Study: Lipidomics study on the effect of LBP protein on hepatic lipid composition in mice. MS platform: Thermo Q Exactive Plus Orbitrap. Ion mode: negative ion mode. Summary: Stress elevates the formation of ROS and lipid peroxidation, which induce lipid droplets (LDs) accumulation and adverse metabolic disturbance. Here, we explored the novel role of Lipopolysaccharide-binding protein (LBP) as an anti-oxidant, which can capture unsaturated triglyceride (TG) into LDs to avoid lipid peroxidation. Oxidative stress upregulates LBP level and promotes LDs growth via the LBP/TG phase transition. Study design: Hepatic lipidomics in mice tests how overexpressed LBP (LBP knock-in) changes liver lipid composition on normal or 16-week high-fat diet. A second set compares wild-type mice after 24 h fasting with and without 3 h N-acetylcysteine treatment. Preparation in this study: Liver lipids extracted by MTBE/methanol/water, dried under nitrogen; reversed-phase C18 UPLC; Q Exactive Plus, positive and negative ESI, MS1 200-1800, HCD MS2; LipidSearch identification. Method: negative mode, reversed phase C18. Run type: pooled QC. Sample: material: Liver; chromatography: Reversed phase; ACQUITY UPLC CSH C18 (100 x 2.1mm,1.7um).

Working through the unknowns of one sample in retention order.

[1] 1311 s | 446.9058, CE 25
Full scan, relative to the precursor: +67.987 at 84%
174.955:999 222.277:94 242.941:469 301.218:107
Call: Reads as inorganic or metal-containing ion. Confidence 0.80.

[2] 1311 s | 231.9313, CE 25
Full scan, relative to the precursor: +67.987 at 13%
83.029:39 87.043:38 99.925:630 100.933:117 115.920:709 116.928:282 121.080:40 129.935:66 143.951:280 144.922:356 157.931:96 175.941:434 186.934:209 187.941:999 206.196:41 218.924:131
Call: Reads as inorganic or metal-containing ion. Confidence 0.80.

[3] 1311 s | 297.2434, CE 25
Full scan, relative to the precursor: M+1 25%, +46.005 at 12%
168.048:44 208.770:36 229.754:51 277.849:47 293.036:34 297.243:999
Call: Best ion formula, uncertain: C18H33O3-.

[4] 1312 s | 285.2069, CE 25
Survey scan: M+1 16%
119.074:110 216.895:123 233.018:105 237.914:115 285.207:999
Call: Best ion formula, uncertain: C16H29O4-.

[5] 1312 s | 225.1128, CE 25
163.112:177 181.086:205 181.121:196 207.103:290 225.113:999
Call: Best ion formula, uncertain: C12H17O4-. A better scan would help confirm this. Confidence 0.80. The spectrum may be mixed.
Peaks: 163.112 C11H15O- | 181.086 C10H13O3- | 207.103 C12H15O3- | 225.113 C12H17O4- (precursor)

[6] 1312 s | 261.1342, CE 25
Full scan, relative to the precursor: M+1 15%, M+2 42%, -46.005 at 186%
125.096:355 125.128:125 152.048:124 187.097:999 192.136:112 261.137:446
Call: Best ion formula, uncertain: C12H21O6-. Confidence 0.88.
Peaks: 125.096 C8H13O- | 187.097 C9H15O4- | 261.137 C12H21O6- (precursor)

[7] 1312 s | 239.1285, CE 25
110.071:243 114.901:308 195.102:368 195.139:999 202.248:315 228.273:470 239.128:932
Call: Best ion formula, uncertain: C13H19O4-. A better scan would help confirm this. The spectrum may be mixed.

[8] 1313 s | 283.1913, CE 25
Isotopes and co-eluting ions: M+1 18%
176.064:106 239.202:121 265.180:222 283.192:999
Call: Likely formula C16H28O4 ([M-H]-, ion C16H27O4-). Confidence 0.89.
Peaks: 239.202 C15H27O2- | 265.180 C16H25O3- | 283.192 C16H27O4- (precursor)
